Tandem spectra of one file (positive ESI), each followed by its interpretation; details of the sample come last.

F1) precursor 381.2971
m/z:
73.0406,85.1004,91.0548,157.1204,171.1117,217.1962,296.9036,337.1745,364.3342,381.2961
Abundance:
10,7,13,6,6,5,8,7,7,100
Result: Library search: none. No formula scored well. Low-mass fragments fit 91.0548 C7H7+, 85.1004 C6H13+. Possible markers: 91.0548 (benzyl or tropylium). Elutes at 3384 s.

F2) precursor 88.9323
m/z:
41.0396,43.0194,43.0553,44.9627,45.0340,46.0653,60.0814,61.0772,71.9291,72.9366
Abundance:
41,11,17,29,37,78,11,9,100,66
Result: Reads as iron adduct ion (FeHO2+). Estimated probability 0.97. Elutes at 3386 s.

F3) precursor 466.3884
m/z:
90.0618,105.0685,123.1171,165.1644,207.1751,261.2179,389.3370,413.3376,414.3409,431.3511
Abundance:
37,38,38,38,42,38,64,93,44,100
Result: Tentative composition C28H52NO4+. Elutes at 3392 s.

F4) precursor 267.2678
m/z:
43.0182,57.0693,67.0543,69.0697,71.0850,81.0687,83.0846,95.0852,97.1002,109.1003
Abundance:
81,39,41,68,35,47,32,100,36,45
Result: Composition C18H35O+; not identified further. Class: Fatty Acyls. Estimated probability 1.00. Elutes at 3397 s.
Annotated peaks: 43.0182 C2H3O+; 57.0693 C4H9+; 67.0543 C5H7+; 69.0697 C5H9+; 71.0850 C5H11+; 81.0687 C6H9+; 83.0846 C6H11+; 95.0852 C7H11+; 97.1002 C7H13+; 109.1003 C8H13+

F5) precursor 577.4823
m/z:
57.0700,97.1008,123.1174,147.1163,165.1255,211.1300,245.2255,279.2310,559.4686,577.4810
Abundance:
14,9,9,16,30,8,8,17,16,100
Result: Tentative composition C36H65O5+. Estimated probability 0.60. Elutes at 3399 s.
Annotated peaks: 57.0700 C4H9+; 97.1008 C7H13+; 123.1174 C9H15+; 147.1163 C11H15+; 245.2255 C18H29+; 279.2310 C18H31O2+; 559.4686 C36H63O4+; 577.4810 precursor

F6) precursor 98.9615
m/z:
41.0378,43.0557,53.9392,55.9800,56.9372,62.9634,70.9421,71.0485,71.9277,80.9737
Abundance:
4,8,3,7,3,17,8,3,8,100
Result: Reads as inorganic or metal-containing ion. Estimated probability 0.80. Elutes at 3421 s.

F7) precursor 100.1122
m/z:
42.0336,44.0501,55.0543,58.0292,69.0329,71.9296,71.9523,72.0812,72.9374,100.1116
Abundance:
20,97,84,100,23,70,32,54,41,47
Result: C6H14N+; most likely C6H13N as [M+H]+. No structure assigned. Elutes at 3423 s.

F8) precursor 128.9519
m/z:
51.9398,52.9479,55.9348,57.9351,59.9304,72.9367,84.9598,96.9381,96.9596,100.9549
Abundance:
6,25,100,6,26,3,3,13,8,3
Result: Reads as inorganic or metal-containing ion. Estimated probability 0.80. Elutes at 3427 s.

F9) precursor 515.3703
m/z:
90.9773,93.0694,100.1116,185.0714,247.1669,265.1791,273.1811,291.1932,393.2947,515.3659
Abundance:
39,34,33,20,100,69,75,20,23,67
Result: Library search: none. No formula scored well. Low-mass fragments fit 100.1116 C6H14N+, 93.0694 C7H9+. Elutes at 3433 s.

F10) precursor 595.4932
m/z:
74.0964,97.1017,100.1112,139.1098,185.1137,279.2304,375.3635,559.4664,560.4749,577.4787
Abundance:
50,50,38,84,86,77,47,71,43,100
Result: Tentative composition C36H67O6+. Elutes at 3446 s.

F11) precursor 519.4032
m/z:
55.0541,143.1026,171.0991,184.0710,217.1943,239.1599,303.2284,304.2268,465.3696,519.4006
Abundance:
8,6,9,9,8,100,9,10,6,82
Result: Tentative composition C32H55O5+. Some main peaks are unassigned, so the spectrum may be mixed. Elutes at 3450 s.

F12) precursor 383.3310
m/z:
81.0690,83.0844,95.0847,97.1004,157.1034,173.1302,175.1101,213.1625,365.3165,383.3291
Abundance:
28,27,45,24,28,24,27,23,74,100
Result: Composition C27H43O+; not identified further. Elutes at 3450 s.

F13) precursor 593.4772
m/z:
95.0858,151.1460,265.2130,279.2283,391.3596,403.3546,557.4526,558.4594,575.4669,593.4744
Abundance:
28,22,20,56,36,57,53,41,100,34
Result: Tentative composition C36H65O6+. Elutes at 3451 s.

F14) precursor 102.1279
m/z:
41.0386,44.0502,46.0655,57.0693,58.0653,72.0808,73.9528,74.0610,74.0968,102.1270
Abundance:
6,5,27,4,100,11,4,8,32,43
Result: [M+H]+ of C6H15N; a weak lead is Triethylamine, CCN(CC)CC or something close to it. Class: Organonitrogen compounds. Estimated probability 0.50. Elutes at 3456 s.
Annotated peaks: 41.0386 C3H5+; 44.0502 C2H6N+; 46.0655 C2H8N+; 57.0693 C4H9+; 58.0653 C3H8N+; 72.0808 C4H10N+; 74.0968 C4H12N+; 102.1270 precursor
Possible structures for C6H15N [M+H]+ (probability): Triethylamine, CCN(CC)CC 0.47; something else 0.53

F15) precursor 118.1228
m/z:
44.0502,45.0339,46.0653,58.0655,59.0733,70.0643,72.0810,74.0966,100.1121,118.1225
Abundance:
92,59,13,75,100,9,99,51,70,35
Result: Likely N,N-Diethylethanolamine, CCN(CC)CCO (C6H15NO, [M+H]+). Estimated probability 0.80. Elutes at 3457 s.
Annotated peaks: 44.0502 C2H6N+; 45.0339 C2H5O+; 46.0653 C2H8N+; 58.0655 C3H8N+; 70.0643 C4H8N+; 72.0810 C4H10N+; 74.0966 C4H12N+; 100.1121 C6H14N+; 118.1225 precursor
Possible structures for C6H15NO [M+H]+ (probability): N,N-Diethylethanolamine, CCN(CC)CCO 0.80; something else 0.20

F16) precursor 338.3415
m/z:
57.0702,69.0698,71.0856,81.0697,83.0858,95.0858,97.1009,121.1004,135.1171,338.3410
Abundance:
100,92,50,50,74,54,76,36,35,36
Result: C22H44NO+; most likely C22H43NO as [M+H]+. No structure assigned. Class: Fatty Acyls. Estimated probability 0.93. Elutes at 3463 s.
Annotated peaks: 57.0702 C4H9+; 69.0698 C5H9+; 71.0856 C5H11+; 81.0697 C6H9+; 83.0858 C6H11+; 95.0858 C7H11+; 97.1009 C7H13+; 121.1004 C9H13+; 135.1171 C10H15+; 338.3410 precursor

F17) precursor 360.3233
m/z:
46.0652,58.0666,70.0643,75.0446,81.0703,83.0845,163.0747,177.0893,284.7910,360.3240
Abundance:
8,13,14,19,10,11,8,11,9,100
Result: Composition C22H43NNaO+; not identified further. This ion alone may not settle the call. Elutes at 3465 s.

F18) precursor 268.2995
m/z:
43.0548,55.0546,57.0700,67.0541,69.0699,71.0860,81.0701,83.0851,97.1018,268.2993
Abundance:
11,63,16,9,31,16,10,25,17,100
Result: [M+H]+ of C18H37N; a weak lead is 2-dodecyl-6-methylpiperidine, CCCCCCCCCCCCC1CCCC(C)N1 or something close to it. Estimated probability 0.57. Elutes at 3465 s.
Annotated peaks: 43.0548 C3H7+; 55.0546 C4H7+; 57.0700 C4H9+; 67.0541 C5H7+; 69.0699 C5H9+; 71.0860 C5H11+; 81.0701 C6H9+; 83.0851 C6H11+; 97.1018 C7H13+; 268.2993 precursor
Possible structures for C18H37N [M+H]+ (probability): 2-dodecyl-6-methylpiperidine, CCCCCCCCCCCCC1CCCC(C)N1 0.57; Oleylamine, CCCCCCCCC=CCCCCCCCCN 0.05; something else 0.38

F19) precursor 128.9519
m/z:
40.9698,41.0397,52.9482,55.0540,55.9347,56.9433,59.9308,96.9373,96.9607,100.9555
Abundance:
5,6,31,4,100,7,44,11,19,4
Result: Reads as inorganic or metal-containing ion. Estimated probability 0.80. Elutes at 3467 s.

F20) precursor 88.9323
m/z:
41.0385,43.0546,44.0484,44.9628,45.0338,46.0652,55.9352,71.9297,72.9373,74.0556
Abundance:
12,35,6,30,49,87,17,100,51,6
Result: Reads as iron adduct ion (FeHO2+). Estimated probability 0.97. Elutes at 3473 s.

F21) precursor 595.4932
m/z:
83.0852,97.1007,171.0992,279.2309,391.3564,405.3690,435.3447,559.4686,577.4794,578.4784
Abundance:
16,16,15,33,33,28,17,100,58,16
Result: Tentative composition C36H67O6+. Estimated probability 0.88. Elutes at 3480 s.
Annotated peaks: 83.0852 C6H11+; 97.1007 C7H13+; 279.2309 C18H31O2+; 391.3564 C26H47O2+; 435.3447 C27H47O4+; 559.4686 C36H63O4+; 577.4794 C36H65O5+

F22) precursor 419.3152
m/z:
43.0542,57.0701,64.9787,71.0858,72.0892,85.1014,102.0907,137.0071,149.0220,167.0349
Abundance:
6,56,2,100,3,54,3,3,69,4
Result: Tentative composition C26H43O4+. This spectrum alone may not be enough to confirm it. Estimated probability 0.75. Elutes at 3481 s.
Annotated peaks: 43.0542 C3H7+; 57.0701 C4H9+; 71.0858 C5H11+; 85.1014 C6H13+

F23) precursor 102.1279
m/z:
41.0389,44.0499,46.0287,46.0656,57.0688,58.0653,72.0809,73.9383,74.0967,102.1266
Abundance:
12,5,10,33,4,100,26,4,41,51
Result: [M+H]+ of C6H15N; a weak lead is Triethylamine, CCN(CC)CC or something close to it. Estimated probability 0.50. Elutes at 3496 s.
Annotated peaks: 41.0389 C3H5+; 44.0499 C2H6N+; 46.0656 C2H8N+; 57.0688 C4H9+; 58.0653 C3H8N+; 72.0809 C4H10N+; 74.0967 C4H12N+; 102.1266 precursor
Possible structures for C6H15N [M+H]+ (probability): Triethylamine, CCN(CC)CC 0.47; something else 0.53

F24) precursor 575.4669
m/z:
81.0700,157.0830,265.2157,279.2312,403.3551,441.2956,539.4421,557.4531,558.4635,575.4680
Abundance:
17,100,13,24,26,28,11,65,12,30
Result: Tentative composition C36H63O5+. This scan alone may not settle the call. Estimated probability 0.65. Elutes at 3498 s.
Annotated peaks: 81.0700 C6H9+; 265.2157 C17H29O2+; 279.2312 C18H31O2+; 403.3551 C27H47O2+; 539.4421 C36H59O3+; 557.4531 C36H61O4+; 558.4635 C36H62O4+•; 575.4680 precursor

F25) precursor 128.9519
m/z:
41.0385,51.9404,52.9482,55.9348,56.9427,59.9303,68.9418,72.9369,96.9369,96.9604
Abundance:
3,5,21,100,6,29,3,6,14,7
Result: Reads as inorganic or metal-containing ion. Estimated probability 0.80. Elutes at 3504 s.

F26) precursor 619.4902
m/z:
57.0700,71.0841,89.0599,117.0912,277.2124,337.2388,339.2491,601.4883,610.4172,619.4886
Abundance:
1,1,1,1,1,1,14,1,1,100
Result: Tentative composition C36H68NaO6+. Estimated probability 0.76. Elutes at 3516 s.
Annotated peaks: 57.0700 C4H9+; 117.0912 C6H13O2+; 277.2124 C16H30NaO2+; 339.2491 C18H36NaO4+; 619.4886 precursor

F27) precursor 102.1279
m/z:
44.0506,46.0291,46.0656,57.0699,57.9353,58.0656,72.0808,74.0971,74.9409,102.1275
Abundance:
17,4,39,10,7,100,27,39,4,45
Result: [M+H]+ of C6H15N; a weak lead is Triethylamine, CCN(CC)CC or something close to it. Estimated probability 0.50. Elutes at 3529 s.
Annotated peaks: 46.0656 C2H8N+; 57.0699 C4H9+; 58.0656 C3H8N+; 72.0808 C4H10N+; 74.0971 C4H12N+; 102.1275 precursor
Possible structures for C6H15N [M+H]+ (probability): Triethylamine, CCN(CC)CC 0.47; something else 0.53

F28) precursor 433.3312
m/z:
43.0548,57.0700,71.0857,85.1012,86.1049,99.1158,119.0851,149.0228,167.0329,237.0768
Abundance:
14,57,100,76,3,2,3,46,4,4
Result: C27H45O4+; most likely C27H44O4 as [M+H]+. No structure assigned. Estimated probability 0.91. Elutes at 3531 s.
Annotated peaks: 43.0548 C3H7+; 57.0700 C4H9+; 71.0857 C5H11+; 85.1012 C6H13+; 149.0228 C8H5O3+
Possible structures for C27H44O4 [M+H]+ (probability): CC(C)CCCCCCCOC(=O)c1ccccc1C(=O)OCCCCCCC(C)C 0.14; 2-O-decyl 1-O-nonyl benzene-1,2-dicarboxylate, CCCCCCCCCCOC(=O)c1ccccc1C(=O)OCCCCCCCCC 0.09; something else 0.77

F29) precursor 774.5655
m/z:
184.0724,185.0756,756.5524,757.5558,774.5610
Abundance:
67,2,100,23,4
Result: C42H81NO9P+; most likely C42H80NO9P as [M+H]+. No structure assigned. Class: Glycerophospholipids. Estimated probability 0.79. Elutes at 3535 s.
Annotated peaks: 184.0724 C5H15NO4P+; 756.5524 C42H79NO8P+; 774.5610 precursor

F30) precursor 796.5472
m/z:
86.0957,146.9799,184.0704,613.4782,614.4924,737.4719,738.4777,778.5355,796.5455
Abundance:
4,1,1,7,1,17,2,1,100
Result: Likely the lipid PC 34:2;O (C42H80NO9P, [M+Na]+). This ion alone may not settle the call. Estimated probability 0.74. Elutes at 3536 s.
Annotated peaks: 86.0957 C5H12N+; 737.4719 C39H71NaO9P+; 778.5355 C42H78NNaO8P+; 796.5455 precursor

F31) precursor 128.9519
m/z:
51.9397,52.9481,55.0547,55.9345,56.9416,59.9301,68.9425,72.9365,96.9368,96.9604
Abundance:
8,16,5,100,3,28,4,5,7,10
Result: Reads as inorganic or metal-containing ion. Estimated probability 0.80. Elutes at 3544 s.

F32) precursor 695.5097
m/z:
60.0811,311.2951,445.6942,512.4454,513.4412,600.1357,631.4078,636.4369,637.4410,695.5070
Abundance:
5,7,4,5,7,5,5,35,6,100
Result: C37H73N2NaO6P+; most likely C37H73N2O6P as [M+Na]+. No structure assigned. Class: Sphingolipids. Estimated probability 0.80. Elutes at 3545 s.
Annotated peaks: 60.0811 C3H10N+; 311.2951 C20H39O2+; 636.4369 C34H64NNaO6P+; 695.5070 precursor

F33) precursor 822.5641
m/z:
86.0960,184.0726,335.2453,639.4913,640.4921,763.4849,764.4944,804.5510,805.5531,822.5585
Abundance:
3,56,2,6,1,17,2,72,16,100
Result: Likely the lipid PC 38:6;O (C46H80NO9P, [M+H]+). Estimated probability 0.80. Elutes at 3554 s.
Annotated peaks: 86.0960 C5H12N+; 184.0726 C5H15NO4P+; 763.4849 C43H72O9P+; 804.5510 C46H79NO8P+; 822.5585 precursor

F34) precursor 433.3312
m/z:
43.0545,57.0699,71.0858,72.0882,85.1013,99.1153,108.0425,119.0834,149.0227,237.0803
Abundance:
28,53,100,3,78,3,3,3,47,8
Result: C27H45O4+; most likely C27H44O4 as [M+H]+. No structure assigned. Class: Benzene and substituted derivatives. Estimated probability 0.90. Elutes at 3563 s.
Annotated peaks: 43.0545 C3H7+; 57.0699 C4H9+; 71.0858 C5H11+; 85.1013 C6H13+; 149.0227 C8H5O3+
Possible structures for C27H44O4 [M+H]+ (probability): CC(C)CCCCCCCOC(=O)c1ccccc1C(=O)OCCCCCCC(C)C 0.14; 2-O-decyl 1-O-nonyl benzene-1,2-dicarboxylate, CCCCCCCCCCOC(=O)c1ccccc1C(=O)OCCCCCCCCC 0.09; something else 0.77

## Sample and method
Organism: Homo sapiens
Acquired on: 6545 Q-TOF LC/MS
Project: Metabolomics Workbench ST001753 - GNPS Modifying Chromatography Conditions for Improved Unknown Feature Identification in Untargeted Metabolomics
